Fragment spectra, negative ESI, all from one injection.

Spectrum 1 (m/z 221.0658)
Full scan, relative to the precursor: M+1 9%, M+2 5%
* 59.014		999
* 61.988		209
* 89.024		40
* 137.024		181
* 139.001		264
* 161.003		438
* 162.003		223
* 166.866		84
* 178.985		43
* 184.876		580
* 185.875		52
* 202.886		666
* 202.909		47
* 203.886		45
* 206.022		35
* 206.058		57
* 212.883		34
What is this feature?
Ion formula C8H13O7-; adduct and structure open. Some main peaks are unassigned, so the spectrum may be mixed. tR 0.2 min. Energy setting: 30.

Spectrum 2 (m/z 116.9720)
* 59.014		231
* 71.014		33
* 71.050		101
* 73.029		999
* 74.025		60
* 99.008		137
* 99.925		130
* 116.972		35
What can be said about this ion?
Unknown. The spectrum may be mixed. tR 0.2 min. Energy setting: 30.

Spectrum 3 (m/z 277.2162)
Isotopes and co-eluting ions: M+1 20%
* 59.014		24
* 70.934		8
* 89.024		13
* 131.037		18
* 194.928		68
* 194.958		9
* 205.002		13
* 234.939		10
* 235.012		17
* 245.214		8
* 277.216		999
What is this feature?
Ion formula probably C18H29O2-. tR 0.2 min. Energy setting: 30.

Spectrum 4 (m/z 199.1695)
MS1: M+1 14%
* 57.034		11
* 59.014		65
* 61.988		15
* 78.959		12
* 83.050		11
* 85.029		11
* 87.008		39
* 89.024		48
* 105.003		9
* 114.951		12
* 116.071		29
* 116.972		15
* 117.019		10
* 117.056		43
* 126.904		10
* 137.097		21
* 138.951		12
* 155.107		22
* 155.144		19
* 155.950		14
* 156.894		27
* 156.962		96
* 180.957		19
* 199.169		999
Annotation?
Ion formula C12H23O2-; adduct and structure open. tR 0.2 min. Energy setting: 30.

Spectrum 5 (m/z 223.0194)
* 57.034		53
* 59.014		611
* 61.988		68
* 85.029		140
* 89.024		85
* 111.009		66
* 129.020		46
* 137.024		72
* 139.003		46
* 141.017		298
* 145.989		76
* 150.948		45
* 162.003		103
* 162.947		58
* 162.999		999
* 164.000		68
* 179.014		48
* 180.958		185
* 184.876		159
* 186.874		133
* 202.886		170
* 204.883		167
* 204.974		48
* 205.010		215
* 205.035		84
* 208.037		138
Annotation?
Formula candidates: C5H7N2O8- (44% of fragment height). Top candidate: [M-H]- of C5H8N2O8. Assuming C5H7N2O8-: assigned ions: 205.010 C5H5N2O7-, 162.999 C3H3N2O6-, 162.003 C4H4NO6-, 89.024 C3H5O3-, 85.029 C4H5O2-, 59.014 C2H3O2-, 57.034 C3H5O-. Losses from the precursor: C2H4O2 to 162.999. The spectrum may be mixed. tR 0.2 min. Energy setting: 30.

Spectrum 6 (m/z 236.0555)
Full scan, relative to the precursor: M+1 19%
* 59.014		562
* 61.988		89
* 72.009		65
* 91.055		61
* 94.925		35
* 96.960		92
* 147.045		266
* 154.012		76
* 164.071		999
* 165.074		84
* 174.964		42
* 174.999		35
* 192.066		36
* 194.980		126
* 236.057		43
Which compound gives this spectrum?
[M-H]- of C11H11NO5; a weak lead is N-(carboxycarbonyl)-phenylalanine, O=C(O)C(=O)NC(Cc1ccccc1)C(=O)O or something close to it. Likely class: Carboxylic acids and derivatives. Confidence 0.52. tR 0.2 min. Energy setting: 30.
Peak formulas, by exact mass: 59.014 = C2H3O2- loss of C9H7NO3 | 72.009 = C2H2NO2- loss of C9H8O3 | 91.055 = C7H7- loss of C4H3NO5 | 147.045 = C9H7O2- loss of C2H3NO3 | 164.071 = C9H10NO2- loss of C2O3 | 236.057 = C11H10NO5- (precursor)
Structure candidates for C11H11NO5 [M-H]-, most likely first: N-(carboxycarbonyl)-phenylalanine, O=C(O)C(=O)NC(Cc1ccccc1)C(=O)O: 0.44 | not listed: 0.56

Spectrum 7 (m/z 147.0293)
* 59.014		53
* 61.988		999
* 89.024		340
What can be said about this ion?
Ion formula C5H7O5-; adduct and structure open. Some main peaks are unassigned, so the spectrum may be mixed. The spectrum may be mixed. tR 0.3 min. Energy setting: 30.

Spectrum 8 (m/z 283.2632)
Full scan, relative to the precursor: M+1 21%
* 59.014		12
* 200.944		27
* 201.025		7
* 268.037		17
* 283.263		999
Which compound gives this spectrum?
Ion formula probably C18H35O2-. tR 0.3 min. Energy setting: 30.

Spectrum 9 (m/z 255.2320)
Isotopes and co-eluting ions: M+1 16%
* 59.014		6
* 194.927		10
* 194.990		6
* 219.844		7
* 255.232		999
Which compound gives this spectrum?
Ion formula probably C16H31O2-. tR 0.3 min. Energy setting: 30.

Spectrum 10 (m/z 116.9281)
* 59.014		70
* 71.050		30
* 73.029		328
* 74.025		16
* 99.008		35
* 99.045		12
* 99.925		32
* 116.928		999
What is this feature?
No annotation. The spectrum may be mixed. tR 0.3 min. Energy setting: 30.

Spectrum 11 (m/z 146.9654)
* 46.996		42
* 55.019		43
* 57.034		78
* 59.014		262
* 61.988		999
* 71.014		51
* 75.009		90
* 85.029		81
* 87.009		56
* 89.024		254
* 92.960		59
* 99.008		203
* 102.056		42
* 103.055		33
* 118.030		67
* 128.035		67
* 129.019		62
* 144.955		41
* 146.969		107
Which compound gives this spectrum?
Unassigned. The spectrum may be mixed. tR 0.3 min. Energy setting: 30.

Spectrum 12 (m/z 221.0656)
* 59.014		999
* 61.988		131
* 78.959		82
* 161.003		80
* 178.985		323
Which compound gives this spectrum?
Ion formula C8H13O7-; adduct and structure open. A better scan would help confirm this. Confidence 0.98. tR 0.3 min. Energy setting: 30.
Peak formulas, by exact mass: 59.014 = C2H3O2- loss of C6H10O5

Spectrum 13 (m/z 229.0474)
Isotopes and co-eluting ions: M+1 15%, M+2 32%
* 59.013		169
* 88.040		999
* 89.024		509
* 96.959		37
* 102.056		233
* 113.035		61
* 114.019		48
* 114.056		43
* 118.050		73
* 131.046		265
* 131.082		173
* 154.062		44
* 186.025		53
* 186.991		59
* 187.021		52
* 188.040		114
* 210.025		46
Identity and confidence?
Ion formula C7H14ClO6-; adduct and structure open. This ion alone may not settle the call. Some main peaks are unassigned, so the spectrum may be mixed. tR 0.4 min. Energy setting: 30.

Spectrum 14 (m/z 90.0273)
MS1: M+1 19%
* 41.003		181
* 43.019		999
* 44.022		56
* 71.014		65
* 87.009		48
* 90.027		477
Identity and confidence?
Ion formula C3H5O3-; adduct and structure open. The selected precursor is its M+1 isotope peak. Confidence 0.98. tR 0.4 min. Energy setting: 30.

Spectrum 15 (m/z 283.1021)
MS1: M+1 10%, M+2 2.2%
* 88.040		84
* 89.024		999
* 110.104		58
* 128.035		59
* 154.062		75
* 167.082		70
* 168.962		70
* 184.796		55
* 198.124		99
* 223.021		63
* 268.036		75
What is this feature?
Ion formula probably C10H19O9-. This ion alone may not settle the call. Confidence 0.77. tR 0.4 min. Energy setting: 30.
Peak formulas, by exact mass: 89.024 = C3H5O3- loss of C7H14O6 | 168.962 = C2HO9- loss of C8H18

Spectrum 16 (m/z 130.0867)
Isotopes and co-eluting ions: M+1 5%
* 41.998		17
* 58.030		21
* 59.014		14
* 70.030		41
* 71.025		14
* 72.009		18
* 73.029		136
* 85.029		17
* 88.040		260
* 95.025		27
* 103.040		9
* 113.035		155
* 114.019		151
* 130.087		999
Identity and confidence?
Ion formula C6H12NO2-; adduct and structure open. Likely class: Carboxylic acids and derivatives. A better scan would help confirm this. Confidence 0.98. tR 0.4 min. Energy setting: 30.
Peak formulas, by exact mass: 41.998 = CNO- loss of C5H12O | 58.030 = C2H4NO- loss of C4H8O | 59.014 = C2H3O2- loss of C4H9N | 70.030 = C3H4NO- loss of C3H8O | 72.009 = C2H2NO2- loss of C4H10 | 73.029 = C3H5O2- loss of C3H7N | 85.029 = C4H5O2- loss of C2H7N | 88.040 = C3H6NO2- loss of C3H6 | 130.087 = C6H12NO2- (precursor)

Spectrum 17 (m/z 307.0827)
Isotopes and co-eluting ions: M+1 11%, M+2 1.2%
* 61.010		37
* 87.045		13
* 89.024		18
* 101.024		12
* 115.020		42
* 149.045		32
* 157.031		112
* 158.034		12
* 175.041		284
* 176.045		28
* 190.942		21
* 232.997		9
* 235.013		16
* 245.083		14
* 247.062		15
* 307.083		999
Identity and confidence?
Losses from the precursor: C5H8O4 to 175.041. Low-mass fragments fit 149.045 C5H9O5-, 89.024 C3H5O3-. tR 0.4 min. Energy setting: 30.

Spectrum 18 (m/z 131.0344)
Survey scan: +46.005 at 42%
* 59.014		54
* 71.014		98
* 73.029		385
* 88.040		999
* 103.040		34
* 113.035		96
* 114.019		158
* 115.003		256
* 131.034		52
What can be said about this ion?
Ion formula C5H7O4-; adduct and structure open. tR 0.4 min. Energy setting: 30.

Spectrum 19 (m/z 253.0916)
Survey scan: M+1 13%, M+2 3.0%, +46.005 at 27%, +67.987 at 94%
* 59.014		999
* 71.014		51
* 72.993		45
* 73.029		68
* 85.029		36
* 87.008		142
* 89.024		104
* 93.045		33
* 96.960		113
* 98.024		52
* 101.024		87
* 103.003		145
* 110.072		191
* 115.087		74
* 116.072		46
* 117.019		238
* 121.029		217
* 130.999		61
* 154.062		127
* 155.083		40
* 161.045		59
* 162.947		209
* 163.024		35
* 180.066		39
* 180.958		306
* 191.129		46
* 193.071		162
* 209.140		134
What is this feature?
Ion formula probably C9H17O8-. Confidence 0.88. tR 0.5 min. Energy setting: 30.
Peak formulas, by exact mass: 59.014 = C2H3O2- loss of C7H14O6 | 71.014 = C3H3O2- loss of C6H14O6 | 72.993 = C2HO3- loss of C7H16O5 | 73.029 = C3H5O2- loss of C6H12O6 | 87.008 = C3H3O3- loss of C6H14O5 | 89.024 = C3H5O3- loss of C6H12O5 | 101.024 = C4H5O3- loss of C5H12O5 | 103.003 = C3H3O4- loss of C6H14O4 | 117.019 = C4H5O4- loss of C5H12O4 | 121.029 = C7H5O2- loss of C2H12O6 | 130.999 = C4H3O5- loss of C5H14O3 | 161.045 = C6H9O5- loss of C3H8O3 | 193.071 = C7H13O6- loss of C2H4O2

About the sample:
Sample origin: Medicago sativa (alfalfa silage)
Instrument: Thermo Orbitrap Exploris 120
Material: alfalfa silage
Method: negative mode
Treatment: no inoculation (water spray control)
Sample metadata: sample source: CK Silage; factor: No inoculation; chromatography: Reversed phase; Phenomenex Kinetex HILIC (50 x 2.1 mm, 2.6 μm)
Data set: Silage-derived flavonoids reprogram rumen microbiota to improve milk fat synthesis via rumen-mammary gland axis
